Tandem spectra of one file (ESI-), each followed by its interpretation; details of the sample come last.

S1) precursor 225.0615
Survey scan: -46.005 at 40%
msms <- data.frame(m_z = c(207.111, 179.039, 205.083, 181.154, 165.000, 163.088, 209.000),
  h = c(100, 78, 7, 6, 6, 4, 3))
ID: Tentative composition C7H13O8-. This ion alone may not settle the call. Much of the strong signal is not assigned to this ion. RT 70.4 min. Energy setting: 35.

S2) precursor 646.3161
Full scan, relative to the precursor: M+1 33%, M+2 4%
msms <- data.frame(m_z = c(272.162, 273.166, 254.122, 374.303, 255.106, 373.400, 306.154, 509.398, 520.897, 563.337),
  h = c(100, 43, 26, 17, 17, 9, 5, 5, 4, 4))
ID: Ranked ion formulas (unconfirmed): C33H48N3O8S- 0.26. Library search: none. RT 70.5 min. Energy setting: 35.

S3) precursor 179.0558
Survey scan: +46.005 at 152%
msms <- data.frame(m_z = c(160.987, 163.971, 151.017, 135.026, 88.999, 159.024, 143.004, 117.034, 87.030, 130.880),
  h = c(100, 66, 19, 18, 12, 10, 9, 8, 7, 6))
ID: Tentative composition C6H11O6-. A better scan would help confirm this. Much of the strong signal is not assigned to this ion. RT 70.2 min. Energy setting: 35.

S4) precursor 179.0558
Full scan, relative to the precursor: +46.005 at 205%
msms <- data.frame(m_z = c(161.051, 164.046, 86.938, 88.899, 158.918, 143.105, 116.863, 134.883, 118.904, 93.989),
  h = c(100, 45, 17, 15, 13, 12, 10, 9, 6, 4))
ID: C6H11O6-; most likely C6H12O6 as [M-H]-. No structure assigned. Much of the strong signal is not assigned to this ion. RT 70.3 min. Energy setting: 35.

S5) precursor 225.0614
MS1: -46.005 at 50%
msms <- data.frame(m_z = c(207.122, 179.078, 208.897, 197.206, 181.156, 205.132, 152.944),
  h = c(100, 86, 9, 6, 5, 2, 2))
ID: Tentative composition C7H13O8-. This ion alone may not settle the call. Much of the strong signal is not assigned to this ion. RT 70.5 min. Energy setting: 35.

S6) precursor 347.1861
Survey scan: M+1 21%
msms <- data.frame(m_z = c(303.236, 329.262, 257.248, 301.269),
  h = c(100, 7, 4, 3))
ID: Tentative composition C20H27O5-. Much of the strong signal is not assigned to this ion. RT 70.0 min. Energy setting: 35.

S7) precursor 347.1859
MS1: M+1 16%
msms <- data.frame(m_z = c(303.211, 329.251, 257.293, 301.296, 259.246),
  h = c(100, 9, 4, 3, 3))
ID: Tentative composition C20H27O5-. A better scan would help confirm this. Much of the strong signal is not assigned to this ion. RT 70.0 min. Energy setting: 35.

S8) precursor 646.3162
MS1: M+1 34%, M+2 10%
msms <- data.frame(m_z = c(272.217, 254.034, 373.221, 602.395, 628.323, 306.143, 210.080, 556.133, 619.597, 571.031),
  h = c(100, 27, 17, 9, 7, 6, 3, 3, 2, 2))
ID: Ranked ion formulas (unconfirmed): C33H48N3O8S- 0.24. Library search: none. RT 70.4 min. Energy setting: 35.

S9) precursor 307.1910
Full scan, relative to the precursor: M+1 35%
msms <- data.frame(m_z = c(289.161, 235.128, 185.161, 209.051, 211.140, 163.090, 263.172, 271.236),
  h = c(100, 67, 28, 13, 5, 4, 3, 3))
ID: Tentative composition C18H27O4-. Much of the strong signal is not assigned to this ion. RT 70.2 min. Energy setting: 35.

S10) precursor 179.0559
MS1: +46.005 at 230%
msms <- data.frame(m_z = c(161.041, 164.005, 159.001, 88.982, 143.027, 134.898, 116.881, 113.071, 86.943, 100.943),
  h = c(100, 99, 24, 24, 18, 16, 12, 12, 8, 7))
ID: C6H11O6-; most likely C6H12O6 as [M-H]-. No structure assigned. Much of the strong signal is not assigned to this ion. RT 70.2 min. Energy setting: 35.

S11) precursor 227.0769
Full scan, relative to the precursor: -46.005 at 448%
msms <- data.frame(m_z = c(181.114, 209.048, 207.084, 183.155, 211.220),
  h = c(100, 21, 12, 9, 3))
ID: The ion is C7H15O8-. This ion alone may not settle the call. Much of the strong signal is not assigned to this ion. RT 70.6 min. Energy setting: 35.

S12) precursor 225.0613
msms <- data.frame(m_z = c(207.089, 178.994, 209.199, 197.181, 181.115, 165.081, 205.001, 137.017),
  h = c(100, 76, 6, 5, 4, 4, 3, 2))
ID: Tentative composition C7H13O8-. This ion alone may not settle the call. Much of the strong signal is not assigned to this ion. The spectrum may be mixed. RT 70.0 min. Energy setting: 35.

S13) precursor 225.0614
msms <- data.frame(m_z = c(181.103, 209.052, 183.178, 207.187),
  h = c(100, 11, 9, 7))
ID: Tentative composition C7H13O8-. Much of the strong signal is not assigned to this ion. The spectrum may be mixed. RT 70.2 min. Energy setting: 35.

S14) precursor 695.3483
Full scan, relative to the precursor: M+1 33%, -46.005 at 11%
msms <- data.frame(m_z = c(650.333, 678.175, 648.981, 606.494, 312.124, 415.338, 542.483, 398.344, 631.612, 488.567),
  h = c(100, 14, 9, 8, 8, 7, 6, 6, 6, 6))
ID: Ranked ion formulas (unconfirmed): C43H49F2N2O2S- 0.09. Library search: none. RT 70.1 min. Energy setting: 35.

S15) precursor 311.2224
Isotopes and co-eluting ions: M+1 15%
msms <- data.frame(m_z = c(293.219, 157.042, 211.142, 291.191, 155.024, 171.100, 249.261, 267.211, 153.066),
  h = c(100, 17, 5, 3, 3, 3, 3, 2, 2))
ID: Tentative composition C18H31O4-. Much of the strong signal is not assigned to this ion. RT 70.6 min. Energy setting: 35.

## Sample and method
Listed for the study as a whole: Petroselinum crispum, blank sample
Mass spectrometer: LTQ-FT (Thermo Fisher Scientific)
Run details: organism: Petroselinum crispum; tissue: shoot; treatment: cultivation shelf grown; cultivar: Paramount
Dataset: LC-MS analysis of parsley
